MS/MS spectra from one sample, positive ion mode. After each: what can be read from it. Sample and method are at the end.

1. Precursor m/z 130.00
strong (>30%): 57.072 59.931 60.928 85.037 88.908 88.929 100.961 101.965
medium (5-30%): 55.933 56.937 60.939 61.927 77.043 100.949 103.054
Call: Likely inorganic or metal-containing ion. Elutes at 719 s.

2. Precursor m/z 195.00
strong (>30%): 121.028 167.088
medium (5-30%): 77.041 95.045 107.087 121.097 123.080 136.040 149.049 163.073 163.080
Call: No confident formula. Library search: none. Elutes at 720 s.

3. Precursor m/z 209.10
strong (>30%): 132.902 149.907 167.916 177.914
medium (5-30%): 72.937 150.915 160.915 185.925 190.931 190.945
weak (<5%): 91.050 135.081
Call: Likely inorganic or metal-containing ion. Elutes at 720 s.

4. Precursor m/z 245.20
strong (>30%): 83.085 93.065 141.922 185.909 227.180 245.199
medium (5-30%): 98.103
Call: Likely inorganic or metal-containing ion. A better scan would help confirm this. Elutes at 720 s.

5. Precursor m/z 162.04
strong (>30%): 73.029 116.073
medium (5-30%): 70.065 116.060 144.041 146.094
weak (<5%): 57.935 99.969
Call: No confident formula. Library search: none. Elutes at 720 s.

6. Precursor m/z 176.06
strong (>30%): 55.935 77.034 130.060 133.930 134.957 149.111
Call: Likely inorganic or metal-containing ion. A better scan would help confirm this. Elutes at 720 s.

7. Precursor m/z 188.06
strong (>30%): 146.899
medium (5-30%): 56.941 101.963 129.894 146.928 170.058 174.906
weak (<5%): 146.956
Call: Likely inorganic or metal-containing ion. Elutes at 720 s.

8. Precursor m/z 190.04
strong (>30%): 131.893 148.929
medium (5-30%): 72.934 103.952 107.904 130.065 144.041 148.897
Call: Likely inorganic or metal-containing ion. Elutes at 720 s.

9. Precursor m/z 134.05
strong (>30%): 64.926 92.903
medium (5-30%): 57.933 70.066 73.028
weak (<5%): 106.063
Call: Likely inorganic or metal-containing ion. Elutes at 721 s.

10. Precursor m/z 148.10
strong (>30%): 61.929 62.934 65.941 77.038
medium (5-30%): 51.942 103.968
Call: Likely inorganic or metal-containing ion. A better scan would help confirm this. The spectrum may be mixed. Elutes at 721 s.

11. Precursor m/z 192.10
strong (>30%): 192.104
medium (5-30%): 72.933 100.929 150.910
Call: Likely inorganic or metal-containing ion. A better scan would help confirm this. The spectrum may be mixed. Elutes at 721 s.

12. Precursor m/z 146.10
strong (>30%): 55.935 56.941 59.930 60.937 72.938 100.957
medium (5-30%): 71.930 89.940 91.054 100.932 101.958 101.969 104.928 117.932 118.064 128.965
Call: Likely inorganic or metal-containing ion. Elutes at 721 s.

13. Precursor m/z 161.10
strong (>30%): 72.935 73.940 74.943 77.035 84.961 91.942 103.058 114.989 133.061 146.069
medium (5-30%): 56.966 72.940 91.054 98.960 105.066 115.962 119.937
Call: Likely inorganic or metal-containing ion. A better scan would help confirm this. The spectrum may be mixed. Elutes at 721 s.

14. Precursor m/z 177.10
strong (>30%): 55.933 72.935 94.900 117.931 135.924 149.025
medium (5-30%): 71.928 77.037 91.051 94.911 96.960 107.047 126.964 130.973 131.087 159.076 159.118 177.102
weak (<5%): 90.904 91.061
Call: Likely inorganic or metal-containing ion. A better scan would help confirm this. Elutes at 721 s.

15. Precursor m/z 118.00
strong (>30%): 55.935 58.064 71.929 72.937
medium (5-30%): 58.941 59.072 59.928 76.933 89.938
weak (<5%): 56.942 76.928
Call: Likely inorganic or metal-containing ion. Elutes at 721 s.

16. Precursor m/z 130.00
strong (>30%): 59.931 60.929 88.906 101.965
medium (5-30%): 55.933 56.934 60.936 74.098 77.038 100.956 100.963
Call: Likely inorganic or metal-containing ion. Elutes at 722 s.

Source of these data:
Acquired on: ABI Sciex 5600 TripleTOF
Preparation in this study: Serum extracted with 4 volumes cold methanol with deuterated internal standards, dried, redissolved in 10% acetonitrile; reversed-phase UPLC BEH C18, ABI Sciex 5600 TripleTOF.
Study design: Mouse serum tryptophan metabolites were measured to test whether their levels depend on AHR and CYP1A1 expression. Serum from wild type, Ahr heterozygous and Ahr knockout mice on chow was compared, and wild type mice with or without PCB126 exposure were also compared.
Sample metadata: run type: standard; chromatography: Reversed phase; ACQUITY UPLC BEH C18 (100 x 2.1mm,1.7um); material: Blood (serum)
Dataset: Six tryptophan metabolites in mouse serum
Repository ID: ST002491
